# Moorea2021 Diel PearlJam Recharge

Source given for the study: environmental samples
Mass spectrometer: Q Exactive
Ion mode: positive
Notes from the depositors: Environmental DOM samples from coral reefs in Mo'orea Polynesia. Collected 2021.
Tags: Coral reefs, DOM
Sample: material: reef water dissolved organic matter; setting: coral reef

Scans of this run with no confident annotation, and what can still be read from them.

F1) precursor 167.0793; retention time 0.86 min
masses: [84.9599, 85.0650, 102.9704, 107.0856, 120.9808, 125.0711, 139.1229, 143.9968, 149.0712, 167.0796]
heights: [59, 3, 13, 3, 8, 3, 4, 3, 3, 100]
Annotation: Reads as inorganic or metal-containing ion.

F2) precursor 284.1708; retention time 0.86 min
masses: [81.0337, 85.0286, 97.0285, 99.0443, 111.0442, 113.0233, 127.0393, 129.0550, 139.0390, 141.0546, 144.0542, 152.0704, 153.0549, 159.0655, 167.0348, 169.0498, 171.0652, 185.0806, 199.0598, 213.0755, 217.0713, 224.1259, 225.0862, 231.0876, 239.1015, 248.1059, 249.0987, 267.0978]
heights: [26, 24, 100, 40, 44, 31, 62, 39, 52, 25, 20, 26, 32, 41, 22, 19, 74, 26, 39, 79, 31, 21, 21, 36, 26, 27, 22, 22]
assignment: ["C5H5O+", "C4H5O2+", "C5H5O2+", "C5H7O2+", "C6H7O2+", "C5H5O3+", "C6H7O3+", "C6H9O3+", "C7H7O3+", "C7H9O3+", null, "C8H10NO2+", "C8H9O3+", null, null, null, "C8H11O4+", "C9H13O4+ (loss of C2H13NO3)", null, null, null, null, null, null, null, null, null, null]
Annotation: Tentative composition C11H26NO7+. This ion alone may not settle the call.

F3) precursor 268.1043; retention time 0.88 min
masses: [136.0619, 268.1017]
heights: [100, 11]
assignment: ["C5H6N5+ protonated adenine", "precursor"]
Annotation: Likely Adenosine, Nc1ncnc2c1ncn2C1OC(CO)C(O)C1O (C10H13N5O4, [M+H]+). This scan alone may not settle the call.
Possible structures for C10H13N5O4 [M+H]+ (probability): 0.70 Adenosine, Nc1ncnc2c1ncn2C1OC(CO)C(O)C1O; 0.30 none of these

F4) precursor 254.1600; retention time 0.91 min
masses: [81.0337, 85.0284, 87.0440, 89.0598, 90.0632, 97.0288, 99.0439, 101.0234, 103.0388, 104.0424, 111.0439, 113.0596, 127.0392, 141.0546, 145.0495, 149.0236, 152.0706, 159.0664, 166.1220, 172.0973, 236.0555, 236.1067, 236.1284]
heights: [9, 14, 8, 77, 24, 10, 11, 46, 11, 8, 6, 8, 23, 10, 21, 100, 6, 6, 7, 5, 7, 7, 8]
assignment: ["C5H5O+", "C4H5O2+", "C4H7O2+", "C4H9O2+", null, "C5H5O2+", "C5H7O2+", "C4H5O3+", "C4H7O3+", null, "C6H7O2+", "C6H9O2+", "C6H7O3+", "C7H9O3+", null, null, "C8H10NO2+", null, null, "C8H14NO3+ (loss of C2H10O3)", null, null, null]
Annotation: Tentative composition C10H24NO6+.

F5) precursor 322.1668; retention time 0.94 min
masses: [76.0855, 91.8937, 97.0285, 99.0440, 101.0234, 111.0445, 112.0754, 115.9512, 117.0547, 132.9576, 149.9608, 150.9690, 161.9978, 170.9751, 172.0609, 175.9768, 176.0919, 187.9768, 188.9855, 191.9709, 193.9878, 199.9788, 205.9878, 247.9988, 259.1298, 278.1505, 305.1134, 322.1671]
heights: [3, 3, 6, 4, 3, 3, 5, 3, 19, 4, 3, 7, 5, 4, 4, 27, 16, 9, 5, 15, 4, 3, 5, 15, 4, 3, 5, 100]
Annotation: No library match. Formula: undetermined. Small ions: 172.0609 C7H10NO4+, 117.0547 C5H9O3+, 112.0754 C6H10NO+, 111.0445 C6H7O2+, 101.0234 C4H5O3+, 99.0440 C5H7O2+, 97.0285 C5H5O2+.

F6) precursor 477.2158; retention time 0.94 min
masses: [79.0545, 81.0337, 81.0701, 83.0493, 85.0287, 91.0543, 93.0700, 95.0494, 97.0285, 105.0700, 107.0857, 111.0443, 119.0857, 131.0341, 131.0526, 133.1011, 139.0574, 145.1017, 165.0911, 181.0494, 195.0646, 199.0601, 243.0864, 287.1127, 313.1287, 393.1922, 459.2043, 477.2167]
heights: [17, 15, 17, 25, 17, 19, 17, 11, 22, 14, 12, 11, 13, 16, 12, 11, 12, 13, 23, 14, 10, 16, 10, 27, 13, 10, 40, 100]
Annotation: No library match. Ranked ion formulas (unconfirmed): C22H37O9S+ (score 0.30, explains 100%). Mass differences fit H2O to 459.2043. Small ions: 145.1017 C11H13+, 133.1011 C10H13+, 131.0341 C5H7O4+, 119.0857 C9H11+, 111.0443 C6H7O2+, 107.0857 C8H11+, 105.0700 C8H9+, 97.0285 C5H5O2+, 95.0494 C6H7O+, 93.0700 C7H9+, 91.0543 C7H7+, 85.0287 C4H5O2+, 83.0493 C5H7O+, 81.0701 C6H9+, 81.0337 C5H5O+, 79.0545 C6H7+. Often a marker: 91.0543 (benzyl or tropylium); isomers are possible.

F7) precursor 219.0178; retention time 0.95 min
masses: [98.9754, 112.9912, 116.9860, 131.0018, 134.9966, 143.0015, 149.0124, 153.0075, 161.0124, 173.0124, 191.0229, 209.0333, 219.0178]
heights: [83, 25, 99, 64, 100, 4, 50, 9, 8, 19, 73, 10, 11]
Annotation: Probably not a sample metabolite as such: calcium adduct ion, CaC6H11O6+.

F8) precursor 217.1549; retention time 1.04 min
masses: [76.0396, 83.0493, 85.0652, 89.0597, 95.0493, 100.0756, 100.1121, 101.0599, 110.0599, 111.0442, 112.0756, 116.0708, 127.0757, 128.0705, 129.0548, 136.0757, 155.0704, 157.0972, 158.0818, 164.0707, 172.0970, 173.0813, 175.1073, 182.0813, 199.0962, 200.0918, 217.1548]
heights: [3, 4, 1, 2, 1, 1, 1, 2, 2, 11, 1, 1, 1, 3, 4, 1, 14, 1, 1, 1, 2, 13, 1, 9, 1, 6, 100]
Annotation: Tentative composition C10H21N2O3+. This spectrum alone may not be enough to confirm it.

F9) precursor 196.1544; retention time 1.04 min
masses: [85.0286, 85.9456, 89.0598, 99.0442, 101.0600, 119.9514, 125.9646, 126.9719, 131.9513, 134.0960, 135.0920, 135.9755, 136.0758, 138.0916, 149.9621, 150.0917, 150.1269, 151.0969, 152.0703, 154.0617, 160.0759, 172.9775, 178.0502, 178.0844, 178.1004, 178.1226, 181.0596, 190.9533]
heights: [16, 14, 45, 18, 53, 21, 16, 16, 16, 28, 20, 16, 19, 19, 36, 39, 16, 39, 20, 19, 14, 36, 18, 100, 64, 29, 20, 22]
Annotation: Tentative composition C8H22NO4+. This scan alone may not settle the call.

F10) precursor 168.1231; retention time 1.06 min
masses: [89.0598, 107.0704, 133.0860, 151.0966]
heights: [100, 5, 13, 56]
assignment: ["C4H9O2+ (*CCOCCO)", "C4H11O3+ (*OCCOCCO)", "C6H13O3+ (loss of H2O + NH3)", "C6H15O4+ (loss of NH3)"]
Annotation: Likely Triethylene glycol, OCCOCCOCCO (C6H14O4, [M+NH4]+). Class: Organooxygen compounds.
Possible structures for C6H14O4 [M+NH4]+ (probability): 0.81 Triethylene glycol, OCCOCCOCCO; 0.19 none of these

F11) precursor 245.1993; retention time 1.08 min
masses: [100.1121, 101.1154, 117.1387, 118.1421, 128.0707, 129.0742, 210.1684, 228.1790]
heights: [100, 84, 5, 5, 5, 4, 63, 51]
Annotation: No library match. Formula: undetermined. Small ions: 100.1121 C6H14N+.

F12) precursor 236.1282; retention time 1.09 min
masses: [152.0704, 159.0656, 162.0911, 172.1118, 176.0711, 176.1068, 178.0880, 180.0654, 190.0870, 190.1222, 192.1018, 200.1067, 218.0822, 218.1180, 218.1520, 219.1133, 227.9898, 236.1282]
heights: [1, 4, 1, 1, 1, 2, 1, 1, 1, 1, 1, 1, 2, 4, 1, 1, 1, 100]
assignment: ["C8H10NO2+ (loss of C5H8O)", null, "C10H12NO+ (loss of C3H6O2)", "C12H14N+ (loss of CH2O2 + H2O)", "C10H10NO2+ (loss of C3H8O)", "C11H14NO+ (loss of C2H4O2)", null, "C9H10NO3+ (loss of C4H8)", "C11H12NO2+ (loss of C2H6O)", "C12H16NO+ (loss of CH2O2)", "C11H14NO2+ (loss of C2H4O)", "C13H14NO+ (loss of 2 H2O)", null, "C13H16NO2+ (loss of H2O)", null, null, null, "precursor"]
Annotation: Tentative composition C13H18NO3+.

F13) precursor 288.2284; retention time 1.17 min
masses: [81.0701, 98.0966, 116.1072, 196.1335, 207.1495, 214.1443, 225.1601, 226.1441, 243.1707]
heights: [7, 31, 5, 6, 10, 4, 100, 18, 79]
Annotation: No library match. Ranked ion formulas (unconfirmed): C14H30N3O3+ (score 0.83, explains 88%). If right, neutral C14H29N3O3, [M+H]+. Under C14H30N3O3+: peaks explained: 243.1707 C12H23N2O3+, 225.1601 C12H21N2O2+, 214.1443 C11H20NO3+, 207.1495 C12H19N2O+, 196.1335 C11H18NO2+, 116.1072 C6H14NO+, 98.0966 C6H12N+, 81.0701 C6H9+. Mass differences fit C2H7N to 243.1707.

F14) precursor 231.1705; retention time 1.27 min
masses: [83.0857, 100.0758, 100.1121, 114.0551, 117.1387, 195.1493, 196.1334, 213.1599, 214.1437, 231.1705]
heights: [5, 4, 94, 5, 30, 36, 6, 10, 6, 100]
assignment: ["C6H11+", "C5H10NO+", "C6H14N+ (*CCCCCCN)", "C5H8NO2+", "C6H17N2+ (*NCCCCCCN)", "C11H19N2O+ (loss of 2 H2O)", "C11H18NO2+ (loss of H2O + NH3)", "C11H21N2O2+ (loss of H2O)", "C11H20NO3+ (loss of NH3)", "precursor"]
Annotation: Likely 5-(6-aminohexylamino)-5-oxopentanoic acid, NCCCCCCNC(=O)CCCC(=O)O (C11H22N2O3, [M+H]+).
Possible structures for C11H22N2O3 [M+H]+ (probability): 0.72 5-(6-aminohexylamino)-5-oxopentanoic acid, NCCCCCCNC(=O)CCCC(=O)O; 0.28 none of these

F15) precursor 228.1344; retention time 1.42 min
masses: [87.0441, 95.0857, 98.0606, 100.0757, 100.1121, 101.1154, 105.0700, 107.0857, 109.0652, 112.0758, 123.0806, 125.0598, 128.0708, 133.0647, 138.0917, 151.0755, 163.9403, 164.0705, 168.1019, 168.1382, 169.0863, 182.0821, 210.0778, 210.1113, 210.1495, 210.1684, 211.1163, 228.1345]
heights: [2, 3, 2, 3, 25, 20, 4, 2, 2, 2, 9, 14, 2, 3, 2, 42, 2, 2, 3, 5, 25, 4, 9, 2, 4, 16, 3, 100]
assignment: ["C4H7O2+", "C7H11+", "C5H8NO+", "C5H10NO+", "C6H14N+", null, "C8H9+", "C8H11+", "C7H9O+", "C6H10NO+", "C8H11O+", "C7H9O2+", "C6H10NO2+", "C9H9O+ (loss of CH9N3O2)", "C8H12NO+ (loss of C2H6N2O2)", "C9H11O2+ (loss of CH7N3O)", null, "C9H10NO2+ (loss of CH8N2O)", "C9H14NO2+ (loss of CH4N2O)", null, "C9H13O3+ (loss of CH5N3)", "C9H12NO3+ (loss of CH6N2)", null, null, null, null, null, "precursor"]
Annotation: Tentative composition C10H18N3O3+. This ion alone may not settle the call.

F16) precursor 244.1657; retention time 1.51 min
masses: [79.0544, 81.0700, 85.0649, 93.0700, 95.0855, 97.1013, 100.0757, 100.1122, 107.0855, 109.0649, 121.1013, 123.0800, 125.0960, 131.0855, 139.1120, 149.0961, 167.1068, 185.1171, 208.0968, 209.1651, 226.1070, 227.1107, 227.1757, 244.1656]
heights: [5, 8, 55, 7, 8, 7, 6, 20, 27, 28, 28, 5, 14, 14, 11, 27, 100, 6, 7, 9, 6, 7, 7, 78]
assignment: ["C6H7+", "C6H9+", "C5H9O+", "C7H9+", "C7H11+", "C7H13+", "C5H10NO+", "C6H14N+", "C8H11+", "C7H9O+", "C9H13+", "C8H11O+", "C8H13O+", "C10H11+", "C9H15O+", "C10H13O+ (loss of CH9N3O2)", "C10H15O2+ (loss of CH7N3O)", "C10H17O3+ (loss of CH5N3)", null, null, null, null, null, "precursor"]
Annotation: Tentative composition C11H22N3O3+.

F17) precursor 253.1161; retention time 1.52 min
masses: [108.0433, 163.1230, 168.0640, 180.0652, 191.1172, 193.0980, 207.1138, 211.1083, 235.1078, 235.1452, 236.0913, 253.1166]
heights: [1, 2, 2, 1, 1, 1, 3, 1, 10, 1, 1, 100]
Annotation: Likely formula C10H18N2O4 ([M+Na]+, ion C10H18N2NaO4+).

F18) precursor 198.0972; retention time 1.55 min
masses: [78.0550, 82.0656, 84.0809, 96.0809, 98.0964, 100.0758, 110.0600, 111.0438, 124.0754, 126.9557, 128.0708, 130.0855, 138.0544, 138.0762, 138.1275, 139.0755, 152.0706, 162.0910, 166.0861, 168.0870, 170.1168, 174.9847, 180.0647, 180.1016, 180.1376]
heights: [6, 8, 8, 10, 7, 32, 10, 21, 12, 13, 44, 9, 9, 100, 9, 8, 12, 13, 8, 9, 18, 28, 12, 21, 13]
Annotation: Tentative composition C6H16NO6+. This spectrum alone may not be enough to confirm it.

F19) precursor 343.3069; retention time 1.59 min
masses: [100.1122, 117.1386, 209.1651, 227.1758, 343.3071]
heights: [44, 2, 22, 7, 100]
assignment: ["C6H14N+", "C6H17N2+", null, "C12H23N2O2+", "precursor"]
Annotation: Tentative composition C18H39N4O2+. This spectrum alone may not be enough to confirm it.
Possible structures for C18H38N4O2 [M+H]+ (probability): 0.21 N,N'-bis(6-aminohexyl)hexanediamide, NCCCCCCNC(=O)CCCCC(=O)NCCCCCCN; 0.79 none of these
